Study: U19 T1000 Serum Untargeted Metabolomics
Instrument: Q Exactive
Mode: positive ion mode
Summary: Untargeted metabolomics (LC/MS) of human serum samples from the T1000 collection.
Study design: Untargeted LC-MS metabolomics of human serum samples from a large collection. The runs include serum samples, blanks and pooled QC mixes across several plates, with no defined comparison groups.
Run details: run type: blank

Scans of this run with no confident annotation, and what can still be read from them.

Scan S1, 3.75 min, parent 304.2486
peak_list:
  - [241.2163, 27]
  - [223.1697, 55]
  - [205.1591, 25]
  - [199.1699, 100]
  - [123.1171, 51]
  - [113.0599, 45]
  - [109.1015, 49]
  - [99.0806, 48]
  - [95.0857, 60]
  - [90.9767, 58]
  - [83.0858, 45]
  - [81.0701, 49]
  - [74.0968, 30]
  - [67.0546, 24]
Tentative composition C16H34NO4+. (p = 0.78).
Peak formulas, by exact mass: 241.2163 C15H29O2+ (loss of CH5NO2); 223.1697 C14H23O2+ (loss of C2H11NO2); 205.1591 C14H21O+ (loss of C2H13NO3); 199.1699 C12H23O2+; 113.0599 C6H9O2+; 109.1015 C8H13+; 99.0806 C6H11O+; 95.0857 C7H11+; 83.0858 C6H11+; 81.0701 C6H9+; 67.0546 C5H7+

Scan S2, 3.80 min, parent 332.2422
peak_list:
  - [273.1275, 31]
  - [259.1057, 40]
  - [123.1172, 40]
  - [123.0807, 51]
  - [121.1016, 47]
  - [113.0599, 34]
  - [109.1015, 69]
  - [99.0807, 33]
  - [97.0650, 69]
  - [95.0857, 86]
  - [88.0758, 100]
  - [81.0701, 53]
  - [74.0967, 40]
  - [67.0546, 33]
Fragments with one fitting formula: 123.0807 C8H11O+, 113.0599 C6H9O2+, 109.1015 C8H13+, 99.0807 C6H11O+, 97.0650 C6H9O+, 95.0857 C7H11+, 88.0758 C4H10NO+, 81.0701 C6H9+, 74.0967 C4H12N+, 67.0546 C5H7+. Formula: undetermined. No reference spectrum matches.

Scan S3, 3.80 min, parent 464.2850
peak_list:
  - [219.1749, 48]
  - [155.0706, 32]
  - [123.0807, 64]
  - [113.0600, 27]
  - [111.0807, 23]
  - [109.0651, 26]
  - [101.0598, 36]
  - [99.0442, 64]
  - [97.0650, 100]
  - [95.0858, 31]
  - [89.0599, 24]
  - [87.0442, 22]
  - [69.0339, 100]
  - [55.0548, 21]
Likely formula C22H38O9 ([M+NH4]+, ion C22H42NO9+). (p = 0.73).
Peak formulas, by exact mass: 219.1749 C15H23O+; 155.0706 C8H11O3+; 123.0807 C8H11O+; 113.0600 C6H9O2+; 111.0807 C7H11O+; 109.0651 C7H9O+; 101.0598 C5H9O2+; 99.0442 C5H7O2+; 97.0650 C6H9O+; 95.0858 C7H11+; 89.0599 C4H9O2+; 87.0442 C4H7O2+; 69.0339 C4H5O+; 55.0548 C4H7+

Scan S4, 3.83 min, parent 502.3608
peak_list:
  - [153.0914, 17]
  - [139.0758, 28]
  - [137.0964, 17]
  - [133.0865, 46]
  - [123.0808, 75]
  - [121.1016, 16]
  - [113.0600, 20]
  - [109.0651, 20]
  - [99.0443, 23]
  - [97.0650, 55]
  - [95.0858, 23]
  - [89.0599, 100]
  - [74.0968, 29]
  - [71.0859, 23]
Fragments with one fitting formula: 153.0914 C9H13O2+, 139.0758 C8H11O2+, 137.0964 C9H13O+, 133.0865 C6H13O3+, 123.0808 C8H11O+, 113.0600 C6H9O2+, 109.0651 C7H9O+, 99.0443 C5H7O2+, 97.0650 C6H9O+, 95.0858 C7H11+, 89.0599 C4H9O2+, 74.0968 C4H12N+, 71.0859 C5H11+. Possible markers: 133.0865 (polyethylene glycol unit), 89.0599 (polyethylene glycol unit). Formula: undetermined. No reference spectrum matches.

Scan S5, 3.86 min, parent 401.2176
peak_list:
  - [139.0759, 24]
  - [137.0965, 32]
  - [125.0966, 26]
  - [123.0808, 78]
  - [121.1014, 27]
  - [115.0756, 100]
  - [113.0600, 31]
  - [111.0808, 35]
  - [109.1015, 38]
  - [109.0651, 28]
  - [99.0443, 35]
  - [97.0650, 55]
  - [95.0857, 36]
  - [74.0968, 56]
Tentative composition C20H33O8+. (p = 0.77).
Peak formulas, by exact mass: 139.0759 C8H11O2+; 137.0965 C9H13O+; 125.0966 C8H13O+; 123.0808 C8H11O+; 115.0756 C6H11O2+; 113.0600 C6H9O2+; 111.0808 C7H11O+; 109.1015 C8H13+; 109.0651 C7H9O+; 99.0443 C5H7O2+; 97.0650 C6H9O+; 95.0857 C7H11+

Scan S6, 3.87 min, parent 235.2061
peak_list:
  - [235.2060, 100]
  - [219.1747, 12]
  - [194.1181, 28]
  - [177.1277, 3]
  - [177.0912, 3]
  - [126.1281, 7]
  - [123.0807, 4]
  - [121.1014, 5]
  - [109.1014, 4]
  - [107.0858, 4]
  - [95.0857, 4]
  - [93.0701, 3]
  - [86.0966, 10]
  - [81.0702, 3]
Fragments with one fitting formula: 123.0807 C8H11O+, 109.1014 C8H13+, 107.0858 C8H11+, 95.0857 C7H11+, 93.0701 C7H9+, 81.0702 C6H9+. Formula: undetermined. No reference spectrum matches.

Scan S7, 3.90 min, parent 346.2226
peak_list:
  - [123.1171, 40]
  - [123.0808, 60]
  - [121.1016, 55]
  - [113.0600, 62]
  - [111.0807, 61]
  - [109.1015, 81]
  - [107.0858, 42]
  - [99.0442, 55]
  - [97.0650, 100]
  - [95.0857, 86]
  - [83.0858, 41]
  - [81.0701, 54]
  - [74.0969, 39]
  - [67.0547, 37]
Tentative composition C17H32NO6+. This scan alone may not settle the call. (p = 0.88).
Peak formulas, by exact mass: 123.0808 C8H11O+; 113.0600 C6H9O2+; 111.0807 C7H11O+; 109.1015 C8H13+; 107.0858 C8H11+; 99.0442 C5H7O2+; 97.0650 C6H9O+; 95.0857 C7H11+; 83.0858 C6H11+; 81.0701 C6H9+; 67.0547 C5H7+

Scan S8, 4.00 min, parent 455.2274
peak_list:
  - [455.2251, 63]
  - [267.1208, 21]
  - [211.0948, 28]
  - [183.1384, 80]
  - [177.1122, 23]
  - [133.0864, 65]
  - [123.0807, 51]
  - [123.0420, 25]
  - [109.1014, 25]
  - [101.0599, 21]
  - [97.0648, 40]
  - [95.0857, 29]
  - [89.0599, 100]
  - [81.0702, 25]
Fragments with one fitting formula: 133.0864 C6H13O3+, 123.0807 C8H11O+, 109.1014 C8H13+, 101.0599 C5H9O2+, 97.0648 C6H9O+, 95.0857 C7H11+, 89.0599 C4H9O2+, 81.0702 C6H9+. Possible markers: 133.0864 (polyethylene glycol unit), 89.0599 (polyethylene glycol unit). Formula: undetermined. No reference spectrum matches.

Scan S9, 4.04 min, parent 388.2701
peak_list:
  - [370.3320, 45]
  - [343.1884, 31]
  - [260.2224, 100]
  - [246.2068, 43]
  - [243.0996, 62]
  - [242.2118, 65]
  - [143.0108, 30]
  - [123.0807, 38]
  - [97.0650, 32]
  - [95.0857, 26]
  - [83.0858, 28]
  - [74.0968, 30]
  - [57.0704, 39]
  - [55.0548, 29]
Tentative composition C20H38NO6+. (p = 0.65).
Peak formulas, by exact mass: 260.2224 C14H30NO3+; 246.2068 C13H28NO3+; 242.2118 C14H28NO2+; 123.0807 C8H11O+; 97.0650 C6H9O+; 95.0857 C7H11+; 83.0858 C6H11+; 57.0704 C4H9+; 55.0548 C4H7+

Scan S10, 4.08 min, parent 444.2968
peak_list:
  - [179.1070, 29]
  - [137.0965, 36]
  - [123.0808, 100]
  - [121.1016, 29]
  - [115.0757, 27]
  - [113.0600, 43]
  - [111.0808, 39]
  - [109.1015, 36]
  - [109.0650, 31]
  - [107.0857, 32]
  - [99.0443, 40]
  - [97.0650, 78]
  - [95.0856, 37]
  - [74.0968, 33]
Tentative composition C23H42NO7+. (p = 0.82).
Peak formulas, by exact mass: 179.1070 C11H15O2+; 137.0965 C9H13O+; 123.0808 C8H11O+; 115.0757 C6H11O2+; 113.0600 C6H9O2+; 111.0808 C7H11O+; 109.1015 C8H13+; 109.0650 C7H9O+; 107.0857 C8H11+; 99.0443 C5H7O2+; 97.0650 C6H9O+; 95.0856 C7H11+

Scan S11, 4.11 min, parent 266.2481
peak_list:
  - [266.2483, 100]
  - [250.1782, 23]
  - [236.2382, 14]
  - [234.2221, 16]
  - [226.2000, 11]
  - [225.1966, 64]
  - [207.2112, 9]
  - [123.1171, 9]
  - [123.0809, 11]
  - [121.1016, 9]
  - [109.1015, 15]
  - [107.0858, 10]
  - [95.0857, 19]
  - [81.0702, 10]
Tentative composition C17H32NO+. (p = 0.81).
Peak formulas, by exact mass: 266.2483 C17H32NO+ (precursor); 236.2382 C16H30N+ (loss of CH2O); 234.2221 C16H28N+ (loss of CH4O); 207.2112 C15H27+ (loss of C2H5NO); 123.0809 C8H11O+; 109.1015 C8H13+; 107.0858 C8H11+; 95.0857 C7H11+; 81.0702 C6H9+
Possible structures for C17H31NO [M+H]+ (probability): 5% 1-[2-(methylamino)-2-adamantyl]hexan-2-ol, CCCCC(O)CC1(NC)C2CC3CC(C2)CC1C3; 5% N-[(2E,4E)-pentadeca-2,4-dienyl]acetamide, CCCCCCCCCCC=CC=CCNC(C)=O; 90% other

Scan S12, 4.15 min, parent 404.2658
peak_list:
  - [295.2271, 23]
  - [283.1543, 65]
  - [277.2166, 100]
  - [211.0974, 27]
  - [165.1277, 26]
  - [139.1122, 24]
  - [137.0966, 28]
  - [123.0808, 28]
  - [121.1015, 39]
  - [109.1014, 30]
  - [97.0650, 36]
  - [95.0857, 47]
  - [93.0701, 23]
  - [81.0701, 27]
Fragments with one fitting formula: 165.1277 C11H17O+, 139.1122 C9H15O+, 137.0966 C9H13O+, 123.0808 C8H11O+, 109.1014 C8H13+, 97.0650 C6H9O+, 95.0857 C7H11+, 93.0701 C7H9+, 81.0701 C6H9+. Formula candidates: C20H38NO7+ 0.27. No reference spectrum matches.

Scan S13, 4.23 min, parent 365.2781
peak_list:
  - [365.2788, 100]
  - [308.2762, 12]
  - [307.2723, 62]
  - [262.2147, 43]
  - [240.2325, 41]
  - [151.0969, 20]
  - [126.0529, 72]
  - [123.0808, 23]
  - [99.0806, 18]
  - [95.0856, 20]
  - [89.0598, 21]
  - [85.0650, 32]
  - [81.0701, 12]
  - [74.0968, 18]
[M+Na]+ of C19H38N2O3; a weak lead is Lauramidopropyl betaine, CCCCCCCCCCCC(=O)NCCC[N+](C)(C)CC(=O)[O-] or something close to it. Class: Carboxylic acids and derivatives. (p = 0.61).
Peak formulas, by exact mass: 365.2788 C19H38N2NaO3+ (precursor); 307.2723 C17H36N2NaO+ (loss of C2H2O2); 262.2147 C15H29NNaO+; 240.2325 C15H30NO+; 126.0529 C4H9NNaO2+; 123.0808 C8H11O+; 99.0806 C6H11O+; 95.0856 C7H11+; 85.0650 C5H9O+; 81.0701 C6H9+; 74.0968 C4H12N+
Possible structures for C19H38N2O3 [M+Na]+ (probability): 61% Lauramidopropyl betaine, CCCCCCCCCCCC(=O)NCCC[N+](C)(C)CC(=O)[O-]; 39% other

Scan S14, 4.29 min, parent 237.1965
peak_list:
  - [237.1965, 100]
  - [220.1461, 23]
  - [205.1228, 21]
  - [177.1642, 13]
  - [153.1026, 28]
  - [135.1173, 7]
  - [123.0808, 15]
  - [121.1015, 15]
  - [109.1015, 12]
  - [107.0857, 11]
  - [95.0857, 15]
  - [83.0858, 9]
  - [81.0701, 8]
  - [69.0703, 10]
Tentative composition C14H25N2O+. Another ion of the same compound would help confirm this. (p = 0.88).
Peak formulas, by exact mass: 237.1965 C14H25N2O+ (precursor); 177.1642 C13H21+ (loss of CH4N2O); 153.1026 C8H13N2O+ (loss of C6H12); 135.1173 C10H15+; 123.0808 C8H11O+; 109.1015 C8H13+; 107.0857 C8H11+; 95.0857 C7H11+; 83.0858 C6H11+; 81.0701 C6H9+; 69.0703 C5H9+

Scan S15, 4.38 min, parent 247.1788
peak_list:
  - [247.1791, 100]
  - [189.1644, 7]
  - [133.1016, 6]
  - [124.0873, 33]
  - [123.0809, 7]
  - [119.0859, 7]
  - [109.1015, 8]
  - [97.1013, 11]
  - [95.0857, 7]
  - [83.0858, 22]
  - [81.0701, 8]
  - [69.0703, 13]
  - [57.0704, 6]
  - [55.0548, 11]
Likely formula C13H24N2O ([M+Na]+, ion C13H24N2NaO+). Another ion of the same compound would help confirm this. (p = 0.86).
Peak formulas, by exact mass: 247.1791 C13H24N2NaO+ (precursor); 133.1016 C10H13+; 123.0809 C8H11O+; 119.0859 C9H11+; 109.1015 C8H13+; 97.1013 C7H13+; 95.0857 C7H11+; 83.0858 C6H11+; 81.0701 C6H9+; 69.0703 C5H9+; 57.0704 C4H9+; 55.0548 C4H7+

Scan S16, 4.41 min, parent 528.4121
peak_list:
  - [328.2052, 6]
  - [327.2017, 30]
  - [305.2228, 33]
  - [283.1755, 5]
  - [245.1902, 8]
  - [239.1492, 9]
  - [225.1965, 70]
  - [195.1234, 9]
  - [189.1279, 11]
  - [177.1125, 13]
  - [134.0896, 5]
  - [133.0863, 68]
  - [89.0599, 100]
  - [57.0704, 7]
Likely formula C26H54O9 ([M+NH4]+, ion C26H58NO9+). This scan alone may not settle the call. (p = 0.86).
Peak formulas, by exact mass: 327.2017 C14H31O8+; 283.1755 C12H27O7+; 245.1902 C17H25O+; 239.1492 C10H23O6+; 195.1234 C8H19O5+; 189.1279 C13H17O+; 177.1125 C8H17O4+; 133.0863 C6H13O3+; 89.0599 C4H9O2+; 57.0704 C4H9+
Possible structures for C26H54O9 [M+NH4]+ (probability): 12% CCCCCCCCCCC(O)COCCOCCOCCOCCOCCOCCOCCO; 4% OCCCCCCCCCCCCOCCOCCOCCOCCOCCOCCOCCO (in silico); 84% other

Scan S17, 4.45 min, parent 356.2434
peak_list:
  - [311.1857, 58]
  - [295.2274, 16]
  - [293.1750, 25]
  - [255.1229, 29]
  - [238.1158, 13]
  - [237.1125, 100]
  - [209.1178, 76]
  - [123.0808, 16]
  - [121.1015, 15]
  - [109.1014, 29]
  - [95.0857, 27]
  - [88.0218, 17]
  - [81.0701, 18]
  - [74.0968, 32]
Tentative composition C19H34NO5+. (p = 0.89).
Peak formulas, by exact mass: 311.1857 C17H27O5+ (loss of C2H7N); 295.2274 C18H31O3+ (loss of CH3NO2); 293.1750 C17H25O4+ (loss of C2H9NO); 255.1229 C13H19O5+; 209.1178 C12H17O3+; 123.0808 C8H11O+; 109.1014 C8H13+; 95.0857 C7H11+; 81.0701 C6H9+

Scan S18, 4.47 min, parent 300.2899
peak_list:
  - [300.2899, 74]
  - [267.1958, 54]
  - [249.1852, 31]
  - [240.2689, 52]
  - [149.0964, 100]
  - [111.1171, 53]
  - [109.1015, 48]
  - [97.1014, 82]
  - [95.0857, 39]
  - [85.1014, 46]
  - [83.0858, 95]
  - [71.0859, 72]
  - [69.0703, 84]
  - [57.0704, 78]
Ion formula C18H38NO2+; adduct and structure open. (p = 0.94).
Peak formulas, by exact mass: 300.2899 C18H38NO2+ (precursor); 240.2689 C16H34N+ (loss of C2H4O2); 111.1171 C8H15+; 109.1015 C8H13+; 97.1014 C7H13+; 95.0857 C7H11+; 85.1014 C6H13+; 83.0858 C6H11+; 71.0859 C5H11+; 69.0703 C5H9+; 57.0704 C4H9+

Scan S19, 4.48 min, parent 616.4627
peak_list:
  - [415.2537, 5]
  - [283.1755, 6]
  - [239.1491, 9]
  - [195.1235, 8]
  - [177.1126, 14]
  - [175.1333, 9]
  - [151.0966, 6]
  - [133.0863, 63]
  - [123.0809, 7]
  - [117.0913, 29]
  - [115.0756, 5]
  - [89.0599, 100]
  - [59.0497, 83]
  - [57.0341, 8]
Likely formula C30H62O11 ([M+NH4]+, ion C30H66NO11+). This scan alone may not settle the call. (p = 0.83).
Peak formulas, by exact mass: 415.2537 C18H39O10+; 283.1755 C12H27O7+; 239.1491 C10H23O6+; 195.1235 C8H19O5+; 177.1126 C8H17O4+; 175.1333 C9H19O3+; 151.0966 C6H15O4+; 133.0863 C6H13O3+; 123.0809 C8H11O+; 117.0913 C6H13O2+; 115.0756 C6H11O2+; 89.0599 C4H9O2+; 59.0497 C3H7O+; 57.0341 C3H5O+

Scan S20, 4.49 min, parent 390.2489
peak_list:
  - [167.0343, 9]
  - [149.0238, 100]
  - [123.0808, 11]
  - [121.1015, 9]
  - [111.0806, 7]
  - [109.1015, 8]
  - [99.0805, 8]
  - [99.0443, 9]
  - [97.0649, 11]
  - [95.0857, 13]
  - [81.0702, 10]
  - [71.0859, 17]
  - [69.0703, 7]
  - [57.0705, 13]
Tentative composition C19H36NO7+. The call may need more than this one scan. (p = 0.66).
Peak formulas, by exact mass: 167.0343 C8H7O4+; 149.0238 C8H5O3+; 123.0808 C8H11O+; 111.0806 C7H11O+; 109.1015 C8H13+; 99.0805 C6H11O+; 99.0443 C5H7O2+; 97.0649 C6H9O+; 95.0857 C7H11+; 81.0702 C6H9+; 71.0859 C5H11+; 69.0703 C5H9+; 57.0705 C4H9+

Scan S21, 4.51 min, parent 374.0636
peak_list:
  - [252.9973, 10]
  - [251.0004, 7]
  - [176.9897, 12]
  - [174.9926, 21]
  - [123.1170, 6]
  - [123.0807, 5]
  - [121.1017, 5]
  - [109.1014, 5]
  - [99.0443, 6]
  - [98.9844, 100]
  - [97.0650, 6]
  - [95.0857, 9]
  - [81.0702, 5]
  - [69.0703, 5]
Fragments with one fitting formula: 109.1014 C8H13+, 99.0443 C5H7O2+, 97.0650 C6H9O+, 95.0857 C7H11+, 81.0702 C6H9+, 69.0703 C5H9+. Formula: undetermined. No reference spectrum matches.

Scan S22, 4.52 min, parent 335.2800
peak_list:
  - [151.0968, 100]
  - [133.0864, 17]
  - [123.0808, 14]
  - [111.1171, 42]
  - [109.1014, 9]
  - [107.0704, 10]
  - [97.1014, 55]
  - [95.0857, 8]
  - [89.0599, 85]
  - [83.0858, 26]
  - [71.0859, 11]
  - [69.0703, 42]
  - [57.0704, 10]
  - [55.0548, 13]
Likely formula C18H38O5 ([M+H]+, ion C18H39O5+). (p = 0.99).
Peak formulas, by exact mass: 151.0968 C6H15O4+; 123.0808 C8H11O+; 111.1171 C8H15+; 109.1014 C8H13+; 107.0704 C4H11O3+; 97.1014 C7H13+; 95.0857 C7H11+; 83.0858 C6H11+; 71.0859 C5H11+; 69.0703 C5H9+; 57.0704 C4H9+; 55.0548 C4H7+
Possible structures for C18H38O5 [M+H]+ (probability): 8% 12-[2-[2-(2-hydroxyethoxy)ethoxy]ethoxy]dodecan-1-ol, OCCCCCCCCCCCCOCCOCCOCCO; 7% 1-[2-[2-(2-hydroxyethoxy)ethoxy]ethoxy]dodecan-2-ol, CCCCCCCCCCC(O)COCCOCCOCCO; 3% CCCCCCCCCCCC(O)OCCOCCOCCO (in silico); 82% other

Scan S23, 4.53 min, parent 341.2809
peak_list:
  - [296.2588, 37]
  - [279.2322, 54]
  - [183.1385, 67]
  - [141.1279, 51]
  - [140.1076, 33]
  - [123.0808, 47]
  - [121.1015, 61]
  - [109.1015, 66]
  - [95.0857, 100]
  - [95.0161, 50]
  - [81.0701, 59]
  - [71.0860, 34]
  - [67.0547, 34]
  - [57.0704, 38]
Tentative composition C19H37N2O3+. Another ion of the same compound would help confirm this. (p = 0.51).
Peak formulas, by exact mass: 296.2588 C18H34NO2+ (loss of CH3NO); 279.2322 C18H31O2+ (loss of CH6N2O); 183.1385 C11H19O2+; 141.1279 C9H17O+; 140.1076 C8H14NO+; 123.0808 C8H11O+; 109.1015 C8H13+; 95.0857 C7H11+; 81.0701 C6H9+; 71.0860 C5H11+; 67.0547 C5H7+; 57.0704 C4H9+

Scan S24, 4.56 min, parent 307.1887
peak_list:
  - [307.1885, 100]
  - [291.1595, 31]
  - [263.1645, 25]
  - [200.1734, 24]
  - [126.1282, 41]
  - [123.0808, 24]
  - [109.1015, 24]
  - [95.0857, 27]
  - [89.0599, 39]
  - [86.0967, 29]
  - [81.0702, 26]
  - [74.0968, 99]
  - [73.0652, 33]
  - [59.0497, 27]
Fragments with one fitting formula: 126.1282 C8H16N+, 123.0808 C8H11O+, 109.1015 C8H13+, 95.0857 C7H11+, 89.0599 C4H9O2+, 86.0967 C5H12N+, 81.0702 C6H9+, 74.0968 C4H12N+, 73.0652 C4H9O+, 59.0497 C3H7O+. Possible markers: 89.0599 (polyethylene glycol unit), 86.0967 (leucine or isoleucine immonium). Formula: undetermined. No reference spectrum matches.

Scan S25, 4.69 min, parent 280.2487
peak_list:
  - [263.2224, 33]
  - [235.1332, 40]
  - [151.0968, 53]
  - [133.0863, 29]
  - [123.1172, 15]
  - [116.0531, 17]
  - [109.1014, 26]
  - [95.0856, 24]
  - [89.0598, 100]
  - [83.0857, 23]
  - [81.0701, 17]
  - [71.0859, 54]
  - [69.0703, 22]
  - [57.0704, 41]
Tentatively 2-[2-(2-octoxyethoxy)ethoxy]ethanol, CCCCCCCCOCCOCCOCCO (C14H30O4, [M+NH4]+). Class: Organooxygen compounds. (p = 0.55).
Peak formulas, by exact mass: 263.2224 C14H31O4+ (loss of NH3); 151.0968 C6H15O4+; 109.1014 C8H13+; 95.0856 C7H11+; 83.0857 C6H11+; 81.0701 C6H9+; 71.0859 C5H11+; 69.0703 C5H9+; 57.0704 C4H9+
Possible structures for C14H30O4 [M+NH4]+ (probability): 55% 2-[2-(2-octoxyethoxy)ethoxy]ethanol, CCCCCCCCOCCOCCOCCO; 4% 2-[2-[2-(2-ethylhexoxy)ethoxy]ethoxy]ethanol, CCCCC(CC)COCCOCCOCCO; 41% other

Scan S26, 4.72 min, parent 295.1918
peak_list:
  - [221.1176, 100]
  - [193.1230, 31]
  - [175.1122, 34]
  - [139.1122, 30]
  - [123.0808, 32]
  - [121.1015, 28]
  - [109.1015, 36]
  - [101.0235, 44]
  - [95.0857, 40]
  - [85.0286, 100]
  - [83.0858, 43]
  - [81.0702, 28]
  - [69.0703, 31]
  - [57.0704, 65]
Likely formula C17H26O4 ([M+H]+, ion C17H27O4+). (p = 0.82).
Peak formulas, by exact mass: 221.1176 C13H17O3+ (loss of C4H10O); 193.1230 C12H17O2+; 175.1122 C12H15O+; 139.1122 C9H15O+; 123.0808 C8H11O+; 109.1015 C8H13+; 101.0235 C4H5O3+; 95.0857 C7H11+; 85.0286 C4H5O2+; 83.0858 C6H11+; 81.0702 C6H9+; 69.0703 C5H9+; 57.0704 C4H9+

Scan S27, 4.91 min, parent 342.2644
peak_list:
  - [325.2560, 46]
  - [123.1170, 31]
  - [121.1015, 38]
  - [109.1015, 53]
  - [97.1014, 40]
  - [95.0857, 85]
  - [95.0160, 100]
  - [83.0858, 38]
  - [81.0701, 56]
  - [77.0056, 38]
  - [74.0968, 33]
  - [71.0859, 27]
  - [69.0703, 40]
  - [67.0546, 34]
Ion formula C19H36NO4+; adduct and structure open. (p = 0.99).
Peak formulas, by exact mass: 109.1015 C8H13+; 97.1014 C7H13+; 95.0857 C7H11+; 83.0858 C6H11+; 81.0701 C6H9+; 71.0859 C5H11+; 69.0703 C5H9+; 67.0546 C5H7+

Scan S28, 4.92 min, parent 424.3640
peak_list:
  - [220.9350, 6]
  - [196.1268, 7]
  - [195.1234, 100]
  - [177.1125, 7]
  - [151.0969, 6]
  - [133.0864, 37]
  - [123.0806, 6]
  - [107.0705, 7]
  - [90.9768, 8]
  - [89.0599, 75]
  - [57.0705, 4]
Likely formula C22H46O6 ([M+NH4]+, ion C22H50NO6+). (p = 0.88).
Peak formulas, by exact mass: 195.1234 C8H19O5+; 151.0969 C6H15O4+; 123.0806 C8H11O+; 107.0705 C4H11O3+; 57.0705 C4H9+
Possible structures for C22H46O6 [M+NH4]+ (probability): 30% CCCCCCCCCCCCC(O)COCCOCCOCCOCCO; 4% OCCCCCCCCCCCCCCOCCOCCOCCOCCO (in silico); 66% other

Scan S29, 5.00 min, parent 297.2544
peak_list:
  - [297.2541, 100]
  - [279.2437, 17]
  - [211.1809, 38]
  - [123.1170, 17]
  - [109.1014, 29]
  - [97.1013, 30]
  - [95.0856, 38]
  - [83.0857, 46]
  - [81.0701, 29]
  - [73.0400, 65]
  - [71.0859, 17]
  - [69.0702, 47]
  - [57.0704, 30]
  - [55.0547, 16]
Precursor loses H2O to 279.2437. Formula candidates: C17H33N2O2+ 0.94. Assuming C17H33N2O2+: fragments: 279.2437 C17H31N2O+, 211.1809 C12H23N2O+, 109.1014 C8H13+, 97.1013 C7H13+, 95.0856 C7H11+, 83.0857 C6H11+, 81.0701 C6H9+, 73.0400 C2H5N2O+, 71.0859 C5H11+, 69.0702 C5H9+, 57.0704 C4H9+, 55.0547 C4H7+. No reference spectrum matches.
